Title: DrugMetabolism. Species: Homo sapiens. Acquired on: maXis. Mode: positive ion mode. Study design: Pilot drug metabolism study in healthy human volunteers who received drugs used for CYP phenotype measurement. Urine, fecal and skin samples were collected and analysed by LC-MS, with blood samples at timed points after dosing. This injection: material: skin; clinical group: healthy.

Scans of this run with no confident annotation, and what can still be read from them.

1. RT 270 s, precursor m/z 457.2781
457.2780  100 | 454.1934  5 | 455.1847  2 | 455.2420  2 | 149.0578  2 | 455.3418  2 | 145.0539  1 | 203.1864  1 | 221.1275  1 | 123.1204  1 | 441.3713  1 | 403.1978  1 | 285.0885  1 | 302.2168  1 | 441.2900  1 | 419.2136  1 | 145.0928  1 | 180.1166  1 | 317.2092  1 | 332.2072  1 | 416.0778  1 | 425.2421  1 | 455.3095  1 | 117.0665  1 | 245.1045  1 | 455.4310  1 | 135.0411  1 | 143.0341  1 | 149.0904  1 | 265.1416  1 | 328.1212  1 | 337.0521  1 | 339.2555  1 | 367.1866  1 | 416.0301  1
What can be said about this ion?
Ion formula C22H42NaO8+; adduct and structure open. Another ion of the same compound would help confirm this.

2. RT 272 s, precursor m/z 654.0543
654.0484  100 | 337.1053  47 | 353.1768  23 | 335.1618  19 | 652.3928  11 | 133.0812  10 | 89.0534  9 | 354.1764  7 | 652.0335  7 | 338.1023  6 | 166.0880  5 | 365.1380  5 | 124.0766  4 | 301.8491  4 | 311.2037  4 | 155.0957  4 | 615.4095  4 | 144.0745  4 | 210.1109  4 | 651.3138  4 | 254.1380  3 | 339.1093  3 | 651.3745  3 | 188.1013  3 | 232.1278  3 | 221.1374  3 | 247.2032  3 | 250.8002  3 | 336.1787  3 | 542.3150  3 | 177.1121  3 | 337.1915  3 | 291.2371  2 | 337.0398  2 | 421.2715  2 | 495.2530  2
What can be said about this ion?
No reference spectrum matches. No formula scored well. Fragments with one fitting formula: 144.0745 C5H10N3O2+, 124.0766 C7H10NO+.

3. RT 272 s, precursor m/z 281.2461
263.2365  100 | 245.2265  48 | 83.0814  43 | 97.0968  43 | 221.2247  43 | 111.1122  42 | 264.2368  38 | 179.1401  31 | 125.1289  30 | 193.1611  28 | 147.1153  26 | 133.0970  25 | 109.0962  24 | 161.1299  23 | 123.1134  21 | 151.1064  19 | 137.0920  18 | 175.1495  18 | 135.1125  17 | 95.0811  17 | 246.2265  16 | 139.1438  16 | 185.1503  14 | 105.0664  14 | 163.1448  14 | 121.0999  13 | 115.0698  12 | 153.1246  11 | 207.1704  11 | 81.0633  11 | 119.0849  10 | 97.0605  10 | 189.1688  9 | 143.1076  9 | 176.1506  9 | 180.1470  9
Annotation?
Ion formula C18H33O2+; adduct and structure open. This scan alone may not settle the call. Much of the strong signal is not assigned to this ion.

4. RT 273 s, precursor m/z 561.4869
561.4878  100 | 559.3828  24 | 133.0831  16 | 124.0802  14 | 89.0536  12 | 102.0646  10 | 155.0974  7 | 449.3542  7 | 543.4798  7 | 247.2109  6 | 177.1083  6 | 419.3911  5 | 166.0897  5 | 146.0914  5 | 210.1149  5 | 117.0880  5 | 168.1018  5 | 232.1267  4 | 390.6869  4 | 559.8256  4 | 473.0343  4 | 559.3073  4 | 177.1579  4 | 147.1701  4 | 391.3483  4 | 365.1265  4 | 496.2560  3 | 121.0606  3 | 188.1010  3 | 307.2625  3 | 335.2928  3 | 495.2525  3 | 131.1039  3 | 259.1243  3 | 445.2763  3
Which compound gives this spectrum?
Ion formula probably C36H65O4+. This scan alone may not settle the call.

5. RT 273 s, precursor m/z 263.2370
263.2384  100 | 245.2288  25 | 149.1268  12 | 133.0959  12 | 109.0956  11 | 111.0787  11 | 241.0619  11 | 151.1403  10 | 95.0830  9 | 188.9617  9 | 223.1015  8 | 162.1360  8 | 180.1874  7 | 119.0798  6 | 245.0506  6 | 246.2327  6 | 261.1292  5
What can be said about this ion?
Ion formula probably C18H31O+.

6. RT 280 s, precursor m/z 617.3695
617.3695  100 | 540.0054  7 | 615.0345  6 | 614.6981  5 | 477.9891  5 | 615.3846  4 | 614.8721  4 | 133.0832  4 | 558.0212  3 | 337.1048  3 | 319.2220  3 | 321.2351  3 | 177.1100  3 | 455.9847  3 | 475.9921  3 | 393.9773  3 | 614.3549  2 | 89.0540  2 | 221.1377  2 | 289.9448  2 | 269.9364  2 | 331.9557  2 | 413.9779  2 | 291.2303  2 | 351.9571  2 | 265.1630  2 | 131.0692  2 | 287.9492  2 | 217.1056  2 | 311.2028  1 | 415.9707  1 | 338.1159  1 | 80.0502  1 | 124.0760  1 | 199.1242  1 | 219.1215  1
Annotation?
Ion formula probably C28H57O14+. This scan alone may not settle the call.

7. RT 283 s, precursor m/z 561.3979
561.3979  100 (C28H58NaO9+ (precursor)) | 133.0838  1 (C6H13O3+) | 177.1080  1
Annotation?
[M+Na]+ of C28H58O9; a weak lead is Octaethylene glycol monododecyl ether, CCCCCCCCCCCCOCCOCCOCCOCCOCCOCCOCCOCCO or something close to it. This scan alone may not settle the call.
Candidates for C28H58O9 [M+Na]+, with the chance of each: Octaethylene glycol monododecyl ether, CCCCCCCCCCCCOCCOCCOCCOCCOCCOCCOCCOCCO: 54%; CCCCCCCCCCOCC(C)OCC(C)OCCOCCOCCOCCOCCOCCO: 3%; none of these: 43%

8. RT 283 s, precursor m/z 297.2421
183.1362  100 (C11H19O2+) | 251.2364  62 (C17H31O+ (CH2O2 lost)) | 279.2311  38 (C18H31O2+ (H2O lost)) | 169.1565  19 (C11H21O+) | 184.1398  16 | 297.2396  15 (C18H33O3+ (precursor)) | 252.2390  13 | 280.2344  11 | 141.1248  11 | 153.1254  9 (C10H17O+) | 233.2253  7 (C17H29+ (CH2O2 + H2O lost)) | 135.1135  6 | 261.2206  5 (C18H29O+ (2 H2O lost)) | 109.0948  4 | 81.0647  4 | 123.1129  3 | 170.1596  3 | 142.1279  2 | 243.2105  2 | 121.0977  2 | 95.0811  2 | 151.1448  2
What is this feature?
C18H33O3+; most likely C18H32O3 as [M+H]+. No structure assigned.
